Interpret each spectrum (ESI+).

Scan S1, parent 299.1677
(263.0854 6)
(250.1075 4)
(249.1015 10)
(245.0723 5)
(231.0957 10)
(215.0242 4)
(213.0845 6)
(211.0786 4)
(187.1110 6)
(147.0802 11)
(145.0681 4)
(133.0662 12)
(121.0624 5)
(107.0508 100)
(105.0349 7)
Composition C19H23O3+; not identified further. A better scan would help confirm this. (p = 0.92). Retention time: 3.6 min.
Peaks:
105.0349 C7H5O+
107.0508 C7H7O+
133.0662 C9H9O+
147.0802 C10H11O+
187.1110 C13H15O+
Candidates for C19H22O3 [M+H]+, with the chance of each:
1,7-bis(4-hydroxyphenyl)heptan-3-one, O=C(CCCCc1ccc(O)cc1)CCc1ccc(O)cc1: 0.26
5-Hydroxy-7-(4-hydroxyphenyl)-1-phenylheptan-3-one, O=C(CCc1ccccc1)CC(O)CCc1ccc(O)cc1: 0.06
other: 0.68

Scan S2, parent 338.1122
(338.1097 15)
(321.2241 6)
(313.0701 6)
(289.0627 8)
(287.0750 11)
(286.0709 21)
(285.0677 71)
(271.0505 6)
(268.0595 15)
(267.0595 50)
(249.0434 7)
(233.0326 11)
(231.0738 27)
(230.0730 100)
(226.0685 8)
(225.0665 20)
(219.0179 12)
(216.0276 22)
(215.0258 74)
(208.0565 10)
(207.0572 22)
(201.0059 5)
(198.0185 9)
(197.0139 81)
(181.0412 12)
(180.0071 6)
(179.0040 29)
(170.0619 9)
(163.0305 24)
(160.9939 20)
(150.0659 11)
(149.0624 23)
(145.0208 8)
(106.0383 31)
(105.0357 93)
Tentative composition C18H18NaO5+. What was isolated is the M+1 isotope of that ion. Retention time: 3.7 min.

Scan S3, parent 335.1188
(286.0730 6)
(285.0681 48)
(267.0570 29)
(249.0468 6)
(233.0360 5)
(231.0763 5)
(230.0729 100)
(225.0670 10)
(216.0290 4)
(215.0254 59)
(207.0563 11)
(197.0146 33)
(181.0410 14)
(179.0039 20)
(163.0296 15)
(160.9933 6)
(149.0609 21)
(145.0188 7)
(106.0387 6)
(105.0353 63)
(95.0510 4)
Precursor loses C5H8 to 267.0570. Formula candidates: C15H19N4O3S+ (97% of fragment height). Retention time: 3.7 min.

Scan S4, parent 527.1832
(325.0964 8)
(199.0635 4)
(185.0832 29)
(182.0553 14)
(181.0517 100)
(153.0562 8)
[M+H]+ of C24H30O13; a weak lead is COc1cc(C(=O)OCC2OC(Oc3cc(OC)c(OC)c(OC)c3)C(O)C(O)C2O)cc(OC)c1O or something close to it. Likely class: Tannins. (p = 0.53). Retention time: 3.8 min.
Peaks:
153.0562 C8H9O3+
181.0517 C9H9O4+
185.0832 C9H13O4+
Candidates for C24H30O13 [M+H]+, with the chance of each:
COc1cc(C(=O)OCC2OC(Oc3cc(OC)c(OC)c(OC)c3)C(O)C(O)C2O)cc(OC)c1O: 0.12
COc1cc(OC)c(OC2OC(COC(=O)c3cc(OC)c(O)c(OC)c3)C(O)C(O)C2O)c(OC)c1 (in silico): 0.04
other: 0.84

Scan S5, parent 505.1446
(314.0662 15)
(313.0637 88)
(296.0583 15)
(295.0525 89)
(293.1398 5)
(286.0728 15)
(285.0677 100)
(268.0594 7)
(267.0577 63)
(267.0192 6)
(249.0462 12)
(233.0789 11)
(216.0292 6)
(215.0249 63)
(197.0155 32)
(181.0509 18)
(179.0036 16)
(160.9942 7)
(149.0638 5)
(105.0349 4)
Probably not a sample metabolite as such: iron adduct ion, FeC17H34N2O10Na+. (p = 0.68). Retention time: 3.8 min.

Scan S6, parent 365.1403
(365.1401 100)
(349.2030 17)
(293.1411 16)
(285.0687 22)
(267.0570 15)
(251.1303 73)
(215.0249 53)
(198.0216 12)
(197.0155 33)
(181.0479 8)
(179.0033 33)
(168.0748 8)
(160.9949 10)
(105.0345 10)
Unknown. Retention time: 3.8 min.

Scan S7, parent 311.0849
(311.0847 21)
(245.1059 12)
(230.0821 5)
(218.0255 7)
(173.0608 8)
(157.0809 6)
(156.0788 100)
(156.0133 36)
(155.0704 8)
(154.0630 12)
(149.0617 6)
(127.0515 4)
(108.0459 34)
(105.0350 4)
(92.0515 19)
[M+H]+ of C12H14N4O4S; a weak lead is Sulfadimethoxine, COc1cc(NS(=O)(=O)c2ccc(N)cc2)nc(OC)n1 or something close to it. A better scan would help confirm this. (p = 0.61). Retention time: 3.9 min.
Peaks:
105.0350 C7H5O+
108.0459 C6H6NO+
127.0515 C5H7N2O2+
155.0704 C8H11O3+
156.0133 C6H6NO2S+
245.1059 C12H13N4O2+ (H2O2S lost)
311.0847 C12H15N4O4S+ precursor
Candidates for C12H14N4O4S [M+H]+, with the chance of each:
Sulfadimethoxine, COc1cc(NS(=O)(=O)c2ccc(N)cc2)nc(OC)n1: 0.24
Sulfadoxine, COc1ncnc(NS(=O)(=O)c2ccc(N)cc2)c1OC: 0.07
sulphamoprine, COc1cc(OC)nc(NS(=O)(=O)c2ccc(N)cc2)n1: 0.03
other: 0.66

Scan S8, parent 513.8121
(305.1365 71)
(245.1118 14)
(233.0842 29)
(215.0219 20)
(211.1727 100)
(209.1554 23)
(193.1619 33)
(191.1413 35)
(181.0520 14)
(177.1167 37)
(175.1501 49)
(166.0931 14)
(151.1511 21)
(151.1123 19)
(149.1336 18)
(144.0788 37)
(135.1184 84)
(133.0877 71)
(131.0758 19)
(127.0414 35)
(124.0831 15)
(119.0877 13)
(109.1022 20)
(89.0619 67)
Fragments with one fitting formula: 149.1336 C11H17+, 135.1184 C10H15+, 109.1022 C8H13+. Retention time: 3.9 min.

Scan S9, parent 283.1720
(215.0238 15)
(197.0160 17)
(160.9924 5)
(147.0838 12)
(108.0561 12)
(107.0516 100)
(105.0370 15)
Tentative composition C19H23O2+. A better scan would help confirm this. Some main peaks are unassigned, so the spectrum may be mixed. Retention time: 4.1 min.

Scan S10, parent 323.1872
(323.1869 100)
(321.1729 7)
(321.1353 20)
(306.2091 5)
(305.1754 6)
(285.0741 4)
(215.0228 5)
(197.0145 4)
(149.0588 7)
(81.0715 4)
Tentative composition C18H27O5+. A better scan would help confirm this. Retention time: 4.1 min.

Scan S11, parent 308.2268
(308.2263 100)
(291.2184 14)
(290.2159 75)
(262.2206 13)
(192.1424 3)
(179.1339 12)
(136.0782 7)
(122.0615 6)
Precursor loses H2O to 290.2159, CH2O2 to 262.2206. Retention time: 4.2 min.

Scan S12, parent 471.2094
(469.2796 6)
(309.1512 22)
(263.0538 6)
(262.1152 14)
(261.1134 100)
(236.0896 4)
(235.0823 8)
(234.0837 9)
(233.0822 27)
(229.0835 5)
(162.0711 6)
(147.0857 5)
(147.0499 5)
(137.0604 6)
Ion C23H32N2NaO7+, likely [M+Na]+ of C23H32N2O7; structure open. Another ion of the same compound would help confirm this. (p = 0.75). Retention time: 4.5 min.
Peaks:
137.0604 C8H9O2+
233.0822 C13H13O4+
261.1134 C15H17O4+
309.1512 C20H21O3+

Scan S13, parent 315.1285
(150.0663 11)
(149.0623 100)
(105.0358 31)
Formula candidates: C16H19N4OS+ (100% of fragment height). Top candidate: [M+H]+ of C16H18N4OS. Retention time: 4.6 min.

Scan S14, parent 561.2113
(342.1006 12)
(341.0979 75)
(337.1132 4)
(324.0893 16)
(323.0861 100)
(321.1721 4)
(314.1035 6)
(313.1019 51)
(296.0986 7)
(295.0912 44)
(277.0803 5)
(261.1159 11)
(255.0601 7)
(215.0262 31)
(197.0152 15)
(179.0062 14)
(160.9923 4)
Formula candidates: C27H33N2O11+ (100% of fragment height). Retention time: 4.6 min.

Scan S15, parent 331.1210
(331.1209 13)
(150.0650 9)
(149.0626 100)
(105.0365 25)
Tentative composition C18H19O6+. A better scan would help confirm this. Some main peaks are unassigned, so the spectrum may be mixed. Retention time: 4.8 min.

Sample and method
Species: Homo sapiens
Instrument: maXis
Preparation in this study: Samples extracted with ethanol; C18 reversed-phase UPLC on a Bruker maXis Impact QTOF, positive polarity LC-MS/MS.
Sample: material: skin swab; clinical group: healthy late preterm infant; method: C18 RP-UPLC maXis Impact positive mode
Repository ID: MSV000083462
